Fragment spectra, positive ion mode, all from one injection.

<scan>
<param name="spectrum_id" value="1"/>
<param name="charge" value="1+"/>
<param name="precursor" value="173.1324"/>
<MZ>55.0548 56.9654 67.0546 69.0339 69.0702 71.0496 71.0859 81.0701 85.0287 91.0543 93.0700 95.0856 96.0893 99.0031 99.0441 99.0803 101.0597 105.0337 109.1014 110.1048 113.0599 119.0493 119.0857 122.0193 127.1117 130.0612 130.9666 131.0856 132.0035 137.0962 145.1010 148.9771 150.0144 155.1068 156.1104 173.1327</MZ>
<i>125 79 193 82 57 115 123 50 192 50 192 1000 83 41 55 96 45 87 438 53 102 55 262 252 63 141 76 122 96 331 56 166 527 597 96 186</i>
<label>"C4H7+" "" "C5H7+" "" "C5H9+" "" "C5H11+" "C6H9+ loss of C7H8" "" "C7H7+ loss of C6H10" "C7H9+ loss of C6H8" "C7H11+ loss of C6H6" "" "" "" "" "" "" "C8H13+ loss of C5H4" "" "" "" "C9H11+ loss of C4H6" "" "" "" "" "C10H11+ loss of C3H6" "" "" "C11H13+ loss of C2H4" "" "" "" "" "precursor"</label>
</scan>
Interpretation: Best ion formula, uncertain: C13H17+. Confidence 0.72. Eluted at 2.8 min.

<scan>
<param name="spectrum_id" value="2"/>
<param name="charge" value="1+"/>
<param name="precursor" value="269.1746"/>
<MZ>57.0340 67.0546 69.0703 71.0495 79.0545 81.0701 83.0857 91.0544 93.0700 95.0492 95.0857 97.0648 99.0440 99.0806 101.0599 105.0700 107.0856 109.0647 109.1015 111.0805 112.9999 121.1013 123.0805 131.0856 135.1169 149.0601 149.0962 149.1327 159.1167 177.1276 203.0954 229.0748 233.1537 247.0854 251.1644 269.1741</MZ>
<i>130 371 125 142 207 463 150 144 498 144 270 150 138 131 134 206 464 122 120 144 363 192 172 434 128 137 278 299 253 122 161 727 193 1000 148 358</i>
<label>"C3H5O+" "C5H7+" "C5H9+" "C4H7O+" "C6H7+" "C6H9+" "C6H11+" "C7H7+" "C7H9+" "C6H7O+" "C7H11+" "C6H9O+" "C5H7O2+" "C6H11O+" "C5H9O2+" "C8H9+" "C8H11+" "C7H9O+" "C8H13+" "C7H11O+" "" "C9H13+" "C8H11O+" "C10H11+" "C10H15+" "" "C10H13O+" "C11H17+" "C12H15+" "C12H17O+ loss of C3H8O3" "" "" "C15H21O2+ loss of 2 H2O" "" "C15H23O3+ loss of H2O" "precursor"</label>
</scan>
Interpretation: Composition C15H25O4+; not identified further. Confidence 1.00. Eluted at 2.8 min.

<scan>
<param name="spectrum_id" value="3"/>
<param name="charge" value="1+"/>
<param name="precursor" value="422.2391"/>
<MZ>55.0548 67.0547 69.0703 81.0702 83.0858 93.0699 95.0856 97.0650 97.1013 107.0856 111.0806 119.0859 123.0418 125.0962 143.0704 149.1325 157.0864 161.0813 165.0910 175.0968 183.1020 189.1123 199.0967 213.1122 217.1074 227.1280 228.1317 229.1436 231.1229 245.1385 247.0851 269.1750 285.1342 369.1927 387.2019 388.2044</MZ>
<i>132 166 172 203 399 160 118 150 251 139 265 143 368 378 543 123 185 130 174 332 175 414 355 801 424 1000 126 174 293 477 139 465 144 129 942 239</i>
<label>"C4H7+" "C5H7+" "C5H9+" "C6H9+" "C6H11+" "C7H9+" "C7H11+" "C6H9O+" "C7H13+" "C8H11+" "C7H11O+" "C9H11+" "" "C8H13O+" "C7H11O3+" "C11H17+" "C8H13O3+" "C7H13O4+" "C10H13O2+" "C8H15O4+" "C10H15O3+" "C9H17O4+" "C10H15O4+" "C11H17O4+" "C10H17O5+" "C12H19O4+" "" "C12H21O4+" "C11H19O5+" "C12H21O5+" "" "C15H25O4+" "" "C19H29O7+ loss of 2 H2O + NH3" "C19H31O8+ loss of H2O + NH3" ""</label>
</scan>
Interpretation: Best ion formula, uncertain: C19H36NO9+. Eluted at 2.8 min.

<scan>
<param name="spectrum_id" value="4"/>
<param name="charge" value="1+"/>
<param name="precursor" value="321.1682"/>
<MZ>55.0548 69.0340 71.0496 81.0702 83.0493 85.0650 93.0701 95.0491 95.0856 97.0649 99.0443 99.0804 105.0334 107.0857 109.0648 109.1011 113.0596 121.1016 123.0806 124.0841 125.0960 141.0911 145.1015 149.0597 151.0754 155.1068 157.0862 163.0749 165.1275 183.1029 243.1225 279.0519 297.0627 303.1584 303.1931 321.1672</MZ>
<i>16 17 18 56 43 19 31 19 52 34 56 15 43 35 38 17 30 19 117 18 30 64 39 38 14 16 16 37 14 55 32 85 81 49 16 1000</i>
<label>"C4H7+" "C4H5O+" "C4H7O+" "C6H9+" "C5H7O+" "C5H9O+" "C7H9+" "C6H7O+" "C7H11+" "C6H9O+" "C5H7O2+" "C6H11O+" "C7H5O+" "C8H11+" "C7H9O+" "C8H13+" "C6H9O2+" "C9H13+" "C8H11O+" "" "C8H13O+" "C8H13O2+" "C11H13+" "C9H9O2+" "C9H11O2+" "C9H15O2+" "C8H13O3+" "C10H11O2+" "C11H17O+" "C10H15O3+" "C12H19O5+ loss of C6H6" "" "" "C18H23O4+ loss of H2O" "" "precursor"</label>
</scan>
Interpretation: Best ion formula, uncertain: C18H25O5+. This scan alone may not settle the call. Confidence 0.79. Eluted at 2.8 min.

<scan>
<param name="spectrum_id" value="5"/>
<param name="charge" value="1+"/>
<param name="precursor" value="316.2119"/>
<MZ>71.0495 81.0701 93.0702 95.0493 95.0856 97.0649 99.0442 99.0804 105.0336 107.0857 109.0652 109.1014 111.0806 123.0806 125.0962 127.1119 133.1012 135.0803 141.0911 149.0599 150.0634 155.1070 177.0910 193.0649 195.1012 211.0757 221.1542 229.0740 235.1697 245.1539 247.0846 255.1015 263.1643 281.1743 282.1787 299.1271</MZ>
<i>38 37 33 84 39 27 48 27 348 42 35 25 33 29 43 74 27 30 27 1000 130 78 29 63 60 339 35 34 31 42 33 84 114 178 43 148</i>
<label>"" "" "" "C6H7O+" "" "" "C5H7O2+" "" "C7H5O+" "C8H11+" "" "" "" "" "C8H13O+" "C8H15O+" "" "" "" "C9H9O2+" "" "C9H15O2+" "" "" "" "" "" "" "" "C16H21O2+ loss of H9NO3" "" "" "C16H23O3+ loss of 2 H2O + NH3" "C16H25O4+ loss of H2O + NH3" "" ""</label>
</scan>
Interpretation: Likely formula C16H26O5 ([M+NH4]+, ion C16H30NO5+). Confidence 0.77. Eluted at 2.8 min.

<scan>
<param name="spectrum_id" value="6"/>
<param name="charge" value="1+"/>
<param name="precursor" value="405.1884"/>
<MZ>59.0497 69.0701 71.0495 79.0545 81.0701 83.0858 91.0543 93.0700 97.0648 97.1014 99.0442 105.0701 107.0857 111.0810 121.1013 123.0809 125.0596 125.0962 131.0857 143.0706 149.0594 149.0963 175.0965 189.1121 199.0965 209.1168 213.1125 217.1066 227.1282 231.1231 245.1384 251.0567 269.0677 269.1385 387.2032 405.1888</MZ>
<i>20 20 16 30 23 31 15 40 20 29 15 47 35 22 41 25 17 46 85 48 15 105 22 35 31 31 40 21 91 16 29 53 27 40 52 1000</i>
<label>"C3H7O+" "C5H9+" "C4H7O+" "C6H7+" "C6H9+" "C6H11+" "C7H7+" "C7H9+" "C6H9O+" "C7H13+" "C5H7O2+" "C8H9+" "C8H11+" "C7H11O+" "C9H13+" "C8H11O+" "C7H9O2+" "C8H13O+" "C10H11+" "C7H11O3+" "C9H9O2+" "C10H13O+" "C8H15O4+" "C9H17O4+" "C10H15O4+" "C12H17O3+" "C11H17O4+" "C10H17O5+" "C12H19O4+" "C11H19O5+" "C12H21O5+" "C12H11O6+" "C12H13O7+" "C14H21O5+" "" "precursor"</label>
</scan>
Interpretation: Best ion formula, uncertain: C22H29O7+. This scan alone may not settle the call. Confidence 0.69. Eluted at 2.8 min.

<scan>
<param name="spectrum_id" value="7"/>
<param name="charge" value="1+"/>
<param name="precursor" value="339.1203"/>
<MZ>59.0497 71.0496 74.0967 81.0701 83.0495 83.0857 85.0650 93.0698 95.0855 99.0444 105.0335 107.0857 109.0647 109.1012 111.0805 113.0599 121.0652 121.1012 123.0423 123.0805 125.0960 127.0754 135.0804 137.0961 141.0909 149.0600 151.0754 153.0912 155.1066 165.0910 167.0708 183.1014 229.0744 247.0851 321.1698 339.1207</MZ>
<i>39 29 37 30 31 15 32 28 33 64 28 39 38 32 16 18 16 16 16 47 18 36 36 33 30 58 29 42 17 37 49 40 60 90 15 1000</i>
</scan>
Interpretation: By mass alone: 121.1012 C9H13+, 109.1012 C8H13+, 107.0857 C8H11+, 95.0855 C7H11+, 93.0698 C7H9+, 83.0857 C6H11+, 81.0701 C6H9+, 74.0967 C4H12N+, 59.0497 C3H7O+. Ranked ion formulas (unconfirmed): C15H19N2O7+ (score 0.10, explains 100%). Eluted at 2.8 min.

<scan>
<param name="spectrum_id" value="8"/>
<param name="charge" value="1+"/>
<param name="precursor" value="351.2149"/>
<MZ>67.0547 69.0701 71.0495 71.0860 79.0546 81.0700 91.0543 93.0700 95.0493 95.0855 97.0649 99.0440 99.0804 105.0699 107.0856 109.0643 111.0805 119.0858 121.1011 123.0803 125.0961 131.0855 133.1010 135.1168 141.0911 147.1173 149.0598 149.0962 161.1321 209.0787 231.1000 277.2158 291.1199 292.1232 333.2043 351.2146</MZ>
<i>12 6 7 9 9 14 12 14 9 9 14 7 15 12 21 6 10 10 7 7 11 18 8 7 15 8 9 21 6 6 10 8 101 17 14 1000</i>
<label>"C5H7+" "C5H9+" "C4H7O+" "C5H11+" "C6H7+" "C6H9+" "C7H7+" "C7H9+" "C6H7O+" "C7H11+" "C6H9O+" "C5H7O2+" "C6H11O+" "C8H9+" "C8H11+" "C7H9O+" "C7H11O+" "C9H11+" "C9H13+" "C8H11O+" "C8H13O+" "C10H11+" "C10H13+" "C10H15+" "C8H13O2+" "C11H15+" "C9H9O2+" "C10H13O+" "C12H17+" "" "" "C18H29O2+ loss of C2H2O3" "" "" "C20H29O4+ loss of H2O" "precursor"</label>
</scan>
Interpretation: Composition C20H31O5+; not identified further. This scan alone may not settle the call. Confidence 0.95. Eluted at 2.8 min.

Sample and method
Organism: Homo sapiens
Instrument: Q Exactive
Study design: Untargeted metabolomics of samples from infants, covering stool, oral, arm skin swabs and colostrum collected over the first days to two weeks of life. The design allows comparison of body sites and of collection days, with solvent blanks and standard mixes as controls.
Extract: ethanol-water (9:1)
Time: day 6
Material: oral cavity swab
Method: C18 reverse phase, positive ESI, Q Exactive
